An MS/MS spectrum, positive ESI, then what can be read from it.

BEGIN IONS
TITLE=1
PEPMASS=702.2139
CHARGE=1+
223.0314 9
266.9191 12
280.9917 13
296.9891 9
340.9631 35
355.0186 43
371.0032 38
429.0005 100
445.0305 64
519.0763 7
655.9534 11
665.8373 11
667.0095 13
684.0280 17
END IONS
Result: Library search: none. Tentative formulas, best first: C35H40BrF3N3O4+, score 0.83. The first would be C35H39BrF3N3O4 as [M+H]+. Under C35H40BrF3N3O4+: peaks explained: 519.0763 C26H23BrF3O3+, 340.9631 C11H9BrF3O4+, 280.9917 C11H10BrN2O2+. RT 283 s.

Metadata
Organism or sample type: Cyanobacteria
Mass spectrometer: LTQ Orbitrap Elite
Preparation in this study: LTQ Orbitrap Elite, high-resolution Orbitrap readout; targeted and DDA MS2 and MS3 with HCD and CID fragmentation.
Run details: material: toronamide; method: MS2 CID and HCD; run type: standard
Project: Toronamide high-resolution MS2 and MS3
Tags: Toronamide, MS3, Fragmentation Trees
